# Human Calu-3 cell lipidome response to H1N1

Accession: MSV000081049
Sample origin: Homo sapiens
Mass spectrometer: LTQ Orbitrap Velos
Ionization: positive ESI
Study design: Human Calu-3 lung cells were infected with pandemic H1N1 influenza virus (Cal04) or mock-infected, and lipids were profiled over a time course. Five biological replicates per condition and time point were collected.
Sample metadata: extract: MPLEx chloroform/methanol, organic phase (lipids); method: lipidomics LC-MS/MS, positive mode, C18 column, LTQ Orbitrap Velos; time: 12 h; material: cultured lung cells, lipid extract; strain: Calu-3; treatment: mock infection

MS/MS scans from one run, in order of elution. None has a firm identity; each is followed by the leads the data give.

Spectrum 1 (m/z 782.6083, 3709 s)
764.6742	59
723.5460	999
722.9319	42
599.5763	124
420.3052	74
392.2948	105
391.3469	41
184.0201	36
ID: Best ion formula, uncertain: C45H85NO7P+. A better scan would help confirm this. Some main peaks are unassigned, so the spectrum may be mixed.

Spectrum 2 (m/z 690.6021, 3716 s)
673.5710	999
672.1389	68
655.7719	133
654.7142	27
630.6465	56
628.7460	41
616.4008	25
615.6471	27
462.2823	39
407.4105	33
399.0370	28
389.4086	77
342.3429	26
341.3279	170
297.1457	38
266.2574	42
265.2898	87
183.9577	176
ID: Ion formula C43H80NO5+; adduct and structure open. A better scan would help confirm this.

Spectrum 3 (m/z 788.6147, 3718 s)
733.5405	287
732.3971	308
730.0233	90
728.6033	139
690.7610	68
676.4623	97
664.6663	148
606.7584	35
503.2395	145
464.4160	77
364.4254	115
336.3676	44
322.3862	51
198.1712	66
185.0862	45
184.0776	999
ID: Ion formula C44H87NO8P+; adduct and structure open.

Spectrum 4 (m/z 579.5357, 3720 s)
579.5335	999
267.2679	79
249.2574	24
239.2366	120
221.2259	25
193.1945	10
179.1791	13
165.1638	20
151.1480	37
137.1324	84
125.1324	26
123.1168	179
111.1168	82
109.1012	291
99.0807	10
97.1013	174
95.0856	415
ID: Best ion formula, uncertain: C37H71O4+.

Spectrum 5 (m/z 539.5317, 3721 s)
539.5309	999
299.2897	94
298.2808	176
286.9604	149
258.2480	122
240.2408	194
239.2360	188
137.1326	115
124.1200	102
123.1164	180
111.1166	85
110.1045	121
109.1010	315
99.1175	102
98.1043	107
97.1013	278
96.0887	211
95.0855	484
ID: By mass alone: 109.1010 C8H13+, 97.1013 C7H13+, 95.0855 C7H11+. Tentative formulas, best first: C37H67N2+ (41% of fragment height). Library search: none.

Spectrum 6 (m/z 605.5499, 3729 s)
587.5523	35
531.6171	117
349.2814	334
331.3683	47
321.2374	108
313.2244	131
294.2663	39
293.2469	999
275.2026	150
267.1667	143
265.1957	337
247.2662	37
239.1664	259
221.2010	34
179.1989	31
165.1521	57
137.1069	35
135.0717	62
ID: Main product ions: 293.2469 C19H33O2+, 265.1957 C20H25+. Best ion formula, uncertain: C39H73O4+.

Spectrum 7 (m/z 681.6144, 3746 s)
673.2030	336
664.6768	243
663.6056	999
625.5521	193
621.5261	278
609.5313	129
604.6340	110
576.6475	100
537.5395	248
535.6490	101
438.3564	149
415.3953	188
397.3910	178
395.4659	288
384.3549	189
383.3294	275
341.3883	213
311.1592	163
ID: Neutral losses: H2O to 663.6056, C4H8 to 625.5521. Fragments: 663.6056 C41H79N2O4+, 625.5521 C37H73N2O5+, 537.5395 C39H69+, 438.3564 C26H48NO4+, 341.3883 C22H49N2+. Best ion formula, uncertain: C41H81N2O5+.

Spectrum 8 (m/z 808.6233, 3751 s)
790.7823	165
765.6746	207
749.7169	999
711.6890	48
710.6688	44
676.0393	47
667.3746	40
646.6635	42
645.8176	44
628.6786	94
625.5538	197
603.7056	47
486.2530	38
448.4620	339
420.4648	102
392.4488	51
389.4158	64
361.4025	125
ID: Best ion formula, uncertain: C47H87NO7P+. A better scan would help confirm this. Some main peaks are unassigned, so the spectrum may be mixed.
